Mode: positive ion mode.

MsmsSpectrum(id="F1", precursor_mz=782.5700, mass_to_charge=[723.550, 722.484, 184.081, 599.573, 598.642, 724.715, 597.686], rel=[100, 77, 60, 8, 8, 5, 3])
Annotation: Ion formula C44H81NO8P+; adduct and structure open. This scan alone may not settle the call. It comes off at 1147 s.

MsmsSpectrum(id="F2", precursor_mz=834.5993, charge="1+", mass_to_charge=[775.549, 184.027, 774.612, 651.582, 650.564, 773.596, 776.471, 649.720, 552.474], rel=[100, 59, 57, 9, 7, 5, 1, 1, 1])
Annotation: Ion formula probably C48H85NO8P+. This scan alone may not settle the call. It comes off at 1193 s.

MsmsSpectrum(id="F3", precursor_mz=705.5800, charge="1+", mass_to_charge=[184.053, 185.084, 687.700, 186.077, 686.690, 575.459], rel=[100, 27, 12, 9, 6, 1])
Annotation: Ion formula probably C40H82O7P+. This scan alone may not settle the call. It comes off at 1085 s.

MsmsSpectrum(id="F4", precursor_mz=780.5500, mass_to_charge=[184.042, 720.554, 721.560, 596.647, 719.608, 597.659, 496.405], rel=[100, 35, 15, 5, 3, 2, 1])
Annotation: Ion formula probably C44H79NO8P+. This scan alone may not settle the call. Much of the strong signal is not assigned to this ion. It comes off at 1063 s.

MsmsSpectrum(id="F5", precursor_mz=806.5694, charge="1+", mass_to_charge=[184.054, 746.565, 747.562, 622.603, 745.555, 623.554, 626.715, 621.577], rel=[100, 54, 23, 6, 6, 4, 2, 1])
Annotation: Ion formula probably C46H81NO8P+. This scan alone may not settle the call. Much of the strong signal is not assigned to this ion. It comes off at 1089 s.

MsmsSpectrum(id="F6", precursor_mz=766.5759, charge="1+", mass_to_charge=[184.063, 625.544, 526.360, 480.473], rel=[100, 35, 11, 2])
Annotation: Ion formula probably C44H81NO7P+. This scan alone may not settle the call. It comes off at 1182 s.

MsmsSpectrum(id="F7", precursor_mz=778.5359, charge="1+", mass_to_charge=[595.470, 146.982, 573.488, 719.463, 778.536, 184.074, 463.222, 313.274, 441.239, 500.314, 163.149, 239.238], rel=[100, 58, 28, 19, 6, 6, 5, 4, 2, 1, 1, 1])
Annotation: Ion formula probably C42H78NNaO8P+. Likely class: Glycerophospholipids. Estimated probability 0.51. It comes off at 1081 s.
Peaks:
146.982 = C2H5NaO4P+
313.274 = C19H37O3+
463.222 = C23H37NaO6P+
719.463 = C39H69NaO8P+ loss of C3H9N
778.536 = C42H78NNaO8P+ (precursor)

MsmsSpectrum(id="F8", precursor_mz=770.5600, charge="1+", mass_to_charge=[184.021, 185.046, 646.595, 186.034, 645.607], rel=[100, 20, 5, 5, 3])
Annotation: Ion formula probably C43H79NO8P+. What was isolated is the M+2 isotope of that ion. It comes off at 1065 s.

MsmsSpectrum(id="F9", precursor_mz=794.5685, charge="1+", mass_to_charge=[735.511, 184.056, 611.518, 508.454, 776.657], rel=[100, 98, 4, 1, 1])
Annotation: Ion formula probably C45H81NO8P+. It comes off at 1084 s.

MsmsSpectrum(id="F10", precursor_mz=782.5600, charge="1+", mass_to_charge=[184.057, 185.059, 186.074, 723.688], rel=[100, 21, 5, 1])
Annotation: Ion formula probably C44H79NO8P+. What was isolated is the M+2 isotope of that ion. It comes off at 1053 s.

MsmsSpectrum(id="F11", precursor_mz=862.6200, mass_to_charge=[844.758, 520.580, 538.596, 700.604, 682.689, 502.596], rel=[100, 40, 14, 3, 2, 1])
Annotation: Ion formula probably C46H88NO13+. This scan alone may not settle the call. Much of the strong signal is not assigned to this ion. It comes off at 1103 s.

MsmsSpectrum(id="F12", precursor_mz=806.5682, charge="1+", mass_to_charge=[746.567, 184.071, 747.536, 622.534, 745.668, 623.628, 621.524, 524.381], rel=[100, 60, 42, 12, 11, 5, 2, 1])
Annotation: Ion formula probably C46H81NO8P+. It comes off at 1068 s.

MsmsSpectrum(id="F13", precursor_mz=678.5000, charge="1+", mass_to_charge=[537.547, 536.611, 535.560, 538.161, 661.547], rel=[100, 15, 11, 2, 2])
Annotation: Likely inorganic or metal-containing ion. This scan alone may not settle the call. Estimated probability 0.77. It comes off at 1092 s.

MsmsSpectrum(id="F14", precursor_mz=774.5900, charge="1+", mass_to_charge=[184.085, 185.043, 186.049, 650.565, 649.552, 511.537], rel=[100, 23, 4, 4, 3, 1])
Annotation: Ion formula probably C46H80NO8+. This scan alone may not settle the call. Much of the strong signal is not assigned to this ion. It comes off at 1185 s.

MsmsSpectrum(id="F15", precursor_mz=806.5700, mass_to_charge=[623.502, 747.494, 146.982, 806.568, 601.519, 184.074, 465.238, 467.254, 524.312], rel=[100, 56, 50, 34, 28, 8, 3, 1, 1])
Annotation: Probably PC 36:3, C44H82NO8P, as [M+Na]+. Estimated probability 0.84. It comes off at 1156 s.
Peaks:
146.982 = C2H5NaO4P+
747.494 = C41H73NaO8P+ loss of C3H9N
806.568 = C44H82NNaO8P+ (precursor)

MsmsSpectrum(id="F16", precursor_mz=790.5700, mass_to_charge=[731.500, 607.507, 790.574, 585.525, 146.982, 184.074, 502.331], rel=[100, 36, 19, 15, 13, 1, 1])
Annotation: C44H82NNaO7P+; most likely C44H82NO7P as [M+Na]+. No structure assigned. Likely class: Glycerophospholipids. Estimated probability 0.77. It comes off at 1203 s.
Peaks:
146.982 = C2H5NaO4P+
731.500 = C41H73NaO7P+ loss of C3H9N
790.574 = C44H82NNaO7P+ (precursor)

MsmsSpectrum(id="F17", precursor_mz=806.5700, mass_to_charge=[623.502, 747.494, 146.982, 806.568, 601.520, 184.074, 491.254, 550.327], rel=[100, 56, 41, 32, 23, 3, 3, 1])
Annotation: Probably PC 36:3, C44H82NO8P, as [M+Na]+. Estimated probability 0.83. It comes off at 1176 s.
Peaks:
146.982 = C2H5NaO4P+
747.494 = C41H73NaO8P+ loss of C3H9N
806.568 = C44H82NNaO8P+ (precursor)

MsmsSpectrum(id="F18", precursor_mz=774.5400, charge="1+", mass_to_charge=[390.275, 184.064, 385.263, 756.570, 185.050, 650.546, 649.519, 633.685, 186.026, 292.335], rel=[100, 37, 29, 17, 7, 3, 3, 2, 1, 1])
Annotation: Ion formula probably C45H77NO7P+. It comes off at 1198 s.

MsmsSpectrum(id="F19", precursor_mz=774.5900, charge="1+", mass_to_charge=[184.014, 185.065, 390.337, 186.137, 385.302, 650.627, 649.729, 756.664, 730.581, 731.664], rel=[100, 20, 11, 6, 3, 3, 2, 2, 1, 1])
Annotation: Ion formula probably C46H80NO8+. This scan alone may not settle the call. It comes off at 1207 s.

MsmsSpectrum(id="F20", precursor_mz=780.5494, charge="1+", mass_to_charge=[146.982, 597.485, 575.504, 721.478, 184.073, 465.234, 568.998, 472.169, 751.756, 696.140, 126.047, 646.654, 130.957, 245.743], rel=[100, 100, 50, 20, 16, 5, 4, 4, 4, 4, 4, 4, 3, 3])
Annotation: C42H80NNaO8P+; most likely C42H80NO8P as [M+Na]+. No structure assigned. Estimated probability 0.82. It comes off at 1152 s.
Peaks:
146.982 = C2H5NaO4P+
575.504 = C37H67O4+
721.478 = C39H71NaO8P+ loss of C3H9N

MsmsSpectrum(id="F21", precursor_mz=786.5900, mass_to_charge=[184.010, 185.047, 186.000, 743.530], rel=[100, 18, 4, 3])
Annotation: Ion formula probably C44H83NO8P+. What was isolated is the M+2 isotope of that ion. It comes off at 1188 s.

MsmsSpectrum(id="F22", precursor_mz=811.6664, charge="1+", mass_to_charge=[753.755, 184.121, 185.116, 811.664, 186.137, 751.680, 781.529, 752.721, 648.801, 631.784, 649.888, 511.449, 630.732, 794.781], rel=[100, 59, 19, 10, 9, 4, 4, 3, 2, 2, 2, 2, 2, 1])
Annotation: Ion formula probably C47H92N2O6P+. This scan alone may not settle the call. It comes off at 1167 s.

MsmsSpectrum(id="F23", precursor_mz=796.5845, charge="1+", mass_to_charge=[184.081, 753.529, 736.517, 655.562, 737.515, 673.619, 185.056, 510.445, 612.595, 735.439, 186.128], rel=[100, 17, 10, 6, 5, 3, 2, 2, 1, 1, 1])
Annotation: Ion formula probably C45H83NO8P+. This scan alone may not settle the call. It comes off at 1196 s.

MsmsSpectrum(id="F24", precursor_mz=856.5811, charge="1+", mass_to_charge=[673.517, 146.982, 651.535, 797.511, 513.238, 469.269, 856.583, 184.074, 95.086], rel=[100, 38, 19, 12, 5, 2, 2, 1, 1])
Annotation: A weak lead: PC 40:6, C48H84NO8P, [M+Na]+. Estimated probability 0.61. It comes off at 1221 s.
Peaks:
146.982 = C2H5NaO4P+
513.238 = C27H39NaO6P+
797.511 = C45H75NaO8P+ loss of C3H9N
856.583 = C48H84NNaO8P+ (precursor)

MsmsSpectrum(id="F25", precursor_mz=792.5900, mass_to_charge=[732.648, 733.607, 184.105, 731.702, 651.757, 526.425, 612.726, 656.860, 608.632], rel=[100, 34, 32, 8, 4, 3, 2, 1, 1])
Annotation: Ion formula probably C46H83NO7P+. This scan alone may not settle the call. Much of the strong signal is not assigned to this ion. It comes off at 1208 s.

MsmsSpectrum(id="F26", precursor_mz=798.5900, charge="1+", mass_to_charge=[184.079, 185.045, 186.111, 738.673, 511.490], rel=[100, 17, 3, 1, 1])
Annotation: Ion formula probably C45H83NO8P+. What was isolated is the M+2 isotope of that ion. It comes off at 1190 s.

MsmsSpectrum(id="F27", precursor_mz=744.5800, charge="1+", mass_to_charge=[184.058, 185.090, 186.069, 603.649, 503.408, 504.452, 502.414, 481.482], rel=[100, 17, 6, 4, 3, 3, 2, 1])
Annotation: Ion formula probably C42H81NO7P+. What was isolated is the M+2 isotope of that ion. It comes off at 1210 s.

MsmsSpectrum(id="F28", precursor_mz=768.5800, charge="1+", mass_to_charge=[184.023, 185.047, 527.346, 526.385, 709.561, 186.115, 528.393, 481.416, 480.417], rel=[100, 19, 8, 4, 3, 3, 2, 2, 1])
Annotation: Ion formula probably C44H81NO7P+. What was isolated is the M+2 isotope of that ion. It comes off at 1184 s.

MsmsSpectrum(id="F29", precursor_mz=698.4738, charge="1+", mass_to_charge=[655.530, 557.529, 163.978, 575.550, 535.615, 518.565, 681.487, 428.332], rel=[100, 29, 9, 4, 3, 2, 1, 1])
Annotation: Ion formula C36H70NNaO8P+; adduct and structure open. This scan alone may not settle the call. Much of the strong signal is not assigned to this ion. It comes off at 1093 s.

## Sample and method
Species: Homo sapiens
Acquired on: LTQ Velos ETD
This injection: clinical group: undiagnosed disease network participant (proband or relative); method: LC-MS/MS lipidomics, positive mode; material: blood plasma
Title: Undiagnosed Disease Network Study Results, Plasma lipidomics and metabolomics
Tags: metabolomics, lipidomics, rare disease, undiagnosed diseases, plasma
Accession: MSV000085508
